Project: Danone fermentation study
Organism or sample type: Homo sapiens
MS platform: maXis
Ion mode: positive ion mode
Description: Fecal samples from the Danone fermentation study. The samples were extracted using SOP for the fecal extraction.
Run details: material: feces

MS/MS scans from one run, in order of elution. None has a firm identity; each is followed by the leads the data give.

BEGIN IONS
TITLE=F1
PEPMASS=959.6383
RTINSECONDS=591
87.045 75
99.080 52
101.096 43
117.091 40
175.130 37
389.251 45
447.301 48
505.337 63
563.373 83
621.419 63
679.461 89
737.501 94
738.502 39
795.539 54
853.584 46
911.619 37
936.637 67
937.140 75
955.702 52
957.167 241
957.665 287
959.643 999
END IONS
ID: By mass alone: 117.091 C6H13O2+, 101.096 C6H13O+, 99.080 C6H11O+.

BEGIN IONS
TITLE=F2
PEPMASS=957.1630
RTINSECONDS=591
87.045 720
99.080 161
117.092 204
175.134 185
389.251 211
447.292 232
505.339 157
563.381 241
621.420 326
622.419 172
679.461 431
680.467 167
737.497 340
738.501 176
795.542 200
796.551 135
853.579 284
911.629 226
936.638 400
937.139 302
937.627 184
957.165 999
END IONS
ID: By mass alone: 99.080 C6H11O+.

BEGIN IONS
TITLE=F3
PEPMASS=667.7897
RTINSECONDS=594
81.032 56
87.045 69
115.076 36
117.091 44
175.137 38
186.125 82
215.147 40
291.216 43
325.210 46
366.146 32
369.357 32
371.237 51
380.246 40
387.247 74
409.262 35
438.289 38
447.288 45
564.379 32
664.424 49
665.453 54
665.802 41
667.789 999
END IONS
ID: Reads as inorganic or metal-containing ion. This scan alone may not settle the call.

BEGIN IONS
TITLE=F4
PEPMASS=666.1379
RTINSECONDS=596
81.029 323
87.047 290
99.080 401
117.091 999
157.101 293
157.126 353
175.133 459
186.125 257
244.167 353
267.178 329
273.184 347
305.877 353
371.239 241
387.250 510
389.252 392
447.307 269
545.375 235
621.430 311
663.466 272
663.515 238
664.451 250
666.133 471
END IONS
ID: Reads as inorganic or metal-containing ion. This scan alone may not settle the call.

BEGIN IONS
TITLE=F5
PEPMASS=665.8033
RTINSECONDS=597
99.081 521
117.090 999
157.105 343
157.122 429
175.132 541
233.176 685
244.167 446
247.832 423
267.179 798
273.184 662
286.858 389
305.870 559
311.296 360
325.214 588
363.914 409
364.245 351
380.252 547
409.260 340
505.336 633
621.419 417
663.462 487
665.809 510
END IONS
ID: Reads as inorganic or metal-containing ion. This scan alone may not settle the call.

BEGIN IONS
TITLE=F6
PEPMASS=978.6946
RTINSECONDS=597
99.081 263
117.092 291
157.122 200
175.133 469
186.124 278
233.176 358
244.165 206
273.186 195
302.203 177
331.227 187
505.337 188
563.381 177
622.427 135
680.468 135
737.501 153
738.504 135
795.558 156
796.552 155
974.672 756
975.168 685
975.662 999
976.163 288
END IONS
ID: By mass alone: 157.122 C9H17O2+, 99.081 C6H11O+.

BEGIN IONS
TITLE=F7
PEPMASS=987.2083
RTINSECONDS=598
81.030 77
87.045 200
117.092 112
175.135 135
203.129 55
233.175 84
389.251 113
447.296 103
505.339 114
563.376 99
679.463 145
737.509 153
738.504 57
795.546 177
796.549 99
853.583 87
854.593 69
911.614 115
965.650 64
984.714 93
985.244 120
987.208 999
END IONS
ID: No annotation.

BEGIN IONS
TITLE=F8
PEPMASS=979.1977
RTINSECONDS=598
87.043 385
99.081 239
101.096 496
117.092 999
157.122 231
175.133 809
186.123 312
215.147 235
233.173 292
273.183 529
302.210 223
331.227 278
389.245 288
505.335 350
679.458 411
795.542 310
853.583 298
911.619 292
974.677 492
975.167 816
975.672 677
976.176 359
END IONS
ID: By mass alone: 157.122 C9H17O2+, 101.096 C6H13O+, 99.081 C6H11O+.

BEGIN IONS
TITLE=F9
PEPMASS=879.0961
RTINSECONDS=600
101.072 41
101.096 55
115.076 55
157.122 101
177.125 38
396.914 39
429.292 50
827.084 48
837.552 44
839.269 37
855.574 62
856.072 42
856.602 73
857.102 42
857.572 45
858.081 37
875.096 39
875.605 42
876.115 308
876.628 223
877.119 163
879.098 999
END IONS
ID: By mass alone: 157.122 C9H17O2+, 101.096 C6H13O+.

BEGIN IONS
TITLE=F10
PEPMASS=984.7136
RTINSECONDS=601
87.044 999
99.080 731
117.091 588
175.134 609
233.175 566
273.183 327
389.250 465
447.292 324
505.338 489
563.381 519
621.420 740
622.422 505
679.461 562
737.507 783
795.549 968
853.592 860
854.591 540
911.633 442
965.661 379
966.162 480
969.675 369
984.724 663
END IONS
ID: By mass alone: 117.091 C6H13O2+, 99.080 C6H11O+, 87.044 C4H7O2+.

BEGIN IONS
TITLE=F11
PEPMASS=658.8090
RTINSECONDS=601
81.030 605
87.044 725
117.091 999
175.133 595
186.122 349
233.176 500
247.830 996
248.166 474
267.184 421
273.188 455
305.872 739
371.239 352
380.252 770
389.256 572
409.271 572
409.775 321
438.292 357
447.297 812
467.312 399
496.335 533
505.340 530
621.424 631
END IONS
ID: By mass alone: 117.091 C6H13O2+, 87.044 C4H7O2+.

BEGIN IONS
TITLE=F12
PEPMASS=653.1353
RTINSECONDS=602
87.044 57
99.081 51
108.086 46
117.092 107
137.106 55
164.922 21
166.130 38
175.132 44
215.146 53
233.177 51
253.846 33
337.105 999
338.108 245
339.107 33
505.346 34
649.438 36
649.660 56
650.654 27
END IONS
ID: Tentative formulas, best first: C20H33N2O20S+, score 0.10. By mass alone: 99.081 C6H11O+, 87.044 C4H7O2+.

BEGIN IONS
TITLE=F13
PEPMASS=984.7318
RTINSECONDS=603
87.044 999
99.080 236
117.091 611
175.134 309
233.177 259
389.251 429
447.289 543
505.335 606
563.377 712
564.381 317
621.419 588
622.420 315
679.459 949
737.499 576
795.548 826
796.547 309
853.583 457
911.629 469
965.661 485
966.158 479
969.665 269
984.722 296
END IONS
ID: By mass alone: 117.091 C6H13O2+, 87.044 C4H7O2+.

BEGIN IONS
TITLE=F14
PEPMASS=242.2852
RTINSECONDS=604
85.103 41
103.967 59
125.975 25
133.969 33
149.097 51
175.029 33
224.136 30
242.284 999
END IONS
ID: Best ion formula, uncertain: C16H36N+. This scan alone may not settle the call.

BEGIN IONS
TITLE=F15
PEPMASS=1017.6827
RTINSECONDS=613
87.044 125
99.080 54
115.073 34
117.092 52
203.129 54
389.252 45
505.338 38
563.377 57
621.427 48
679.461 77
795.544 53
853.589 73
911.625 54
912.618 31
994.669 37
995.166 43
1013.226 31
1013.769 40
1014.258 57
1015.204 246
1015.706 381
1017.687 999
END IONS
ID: By mass alone: 99.080 C6H11O+, 87.044 C4H7O2+.

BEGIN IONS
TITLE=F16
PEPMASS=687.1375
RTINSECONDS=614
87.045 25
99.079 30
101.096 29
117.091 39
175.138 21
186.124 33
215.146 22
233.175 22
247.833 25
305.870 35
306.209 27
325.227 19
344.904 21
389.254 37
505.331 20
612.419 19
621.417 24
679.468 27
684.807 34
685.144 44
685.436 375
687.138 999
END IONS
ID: By mass alone: 117.091 C6H13O2+, 101.096 C6H13O+.

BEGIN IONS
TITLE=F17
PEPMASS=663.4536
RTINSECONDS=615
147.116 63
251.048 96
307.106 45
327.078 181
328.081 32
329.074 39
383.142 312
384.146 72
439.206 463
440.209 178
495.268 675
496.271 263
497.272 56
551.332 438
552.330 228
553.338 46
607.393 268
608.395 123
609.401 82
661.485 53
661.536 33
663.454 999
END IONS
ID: Composition C42H64O4P+; not identified further.

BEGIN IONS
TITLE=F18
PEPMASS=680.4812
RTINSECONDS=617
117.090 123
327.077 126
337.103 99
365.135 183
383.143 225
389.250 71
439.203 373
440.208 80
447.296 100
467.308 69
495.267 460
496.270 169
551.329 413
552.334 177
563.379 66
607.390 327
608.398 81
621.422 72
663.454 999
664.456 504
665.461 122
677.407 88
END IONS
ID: [M+NH4]+ of C42H63O4P, probably Tris(2,4-di-tert-butylphenyl)phosphate, CC(C)(C)c1ccc(OP(=O)(Oc2ccc(C(C)(C)C)cc2C(C)(C)C)Oc2ccc(C(C)(C)C)cc2C(C)(C)C)c(C(C)(C)C)c1. Likely class: Organic phosphoric acids and derivatives.
Peak formulas, by exact mass: m/z 663.454 C42H64O4P+ (NH3 lost); m/z 607.390 C38H56O4P+ (C4H11N lost); m/z 551.329 C34H48O4P+; m/z 495.267 C30H40O4P+; m/z 439.203 C26H32O4P+; m/z 327.077 C18H16O4P+
Structure candidates for C42H63O4P [M+NH4]+, most likely first: 75% Tris(2,4-di-tert-butylphenyl)phosphate, CC(C)(C)c1ccc(OP(=O)(Oc2ccc(C(C)(C)C)cc2C(C)(C)C)Oc2ccc(C(C)(C)C)cc2C(C)(C)C)c(C(C)(C)C)c1; 25% something else

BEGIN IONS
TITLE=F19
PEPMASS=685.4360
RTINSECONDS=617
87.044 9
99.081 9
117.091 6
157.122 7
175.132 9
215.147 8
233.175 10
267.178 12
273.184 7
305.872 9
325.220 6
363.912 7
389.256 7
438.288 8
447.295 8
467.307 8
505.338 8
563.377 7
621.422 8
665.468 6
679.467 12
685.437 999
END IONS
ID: Best ion formula, uncertain: C42H63NaO4P+. Another ion of the same compound would help confirm this.

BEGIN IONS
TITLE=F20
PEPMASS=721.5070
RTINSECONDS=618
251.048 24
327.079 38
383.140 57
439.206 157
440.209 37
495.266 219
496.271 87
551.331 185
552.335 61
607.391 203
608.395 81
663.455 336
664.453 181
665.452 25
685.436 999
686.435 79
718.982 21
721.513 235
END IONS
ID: Best ion formula, uncertain: C44H70N2O4P+. Another ion of the same compound would help confirm this.

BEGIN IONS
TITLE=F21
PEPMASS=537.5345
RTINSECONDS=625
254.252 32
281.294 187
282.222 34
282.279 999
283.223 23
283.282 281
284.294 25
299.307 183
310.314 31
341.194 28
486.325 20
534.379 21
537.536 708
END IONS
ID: Tentatively N-[2-(hexadecanoylamino)ethyl]hexadecanamide, CCCCCCCCCCCCCCCC(=O)NCCNC(=O)CCCCCCCCCCCCCCC or a related isomer (C34H68N2O2, [M+H]+). This scan alone may not settle the call.
Peak formulas, by exact mass: m/z 537.536 precursor; m/z 282.279 C18H36NO+
Structure candidates for C34H68N2O2 [M+H]+, most likely first: 70% N-[2-(hexadecanoylamino)ethyl]hexadecanamide, CCCCCCCCCCCCCCCC(=O)NCCNC(=O)CCCCCCCCCCCCCCC; 30% something else

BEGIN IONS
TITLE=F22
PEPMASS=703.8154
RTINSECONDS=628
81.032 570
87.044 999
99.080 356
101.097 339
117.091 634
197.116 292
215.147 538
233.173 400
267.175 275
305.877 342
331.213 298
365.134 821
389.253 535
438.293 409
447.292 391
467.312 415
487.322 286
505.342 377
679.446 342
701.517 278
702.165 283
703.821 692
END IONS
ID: By mass alone: 117.091 C6H13O2+, 99.080 C6H11O+, 87.044 C4H7O2+.
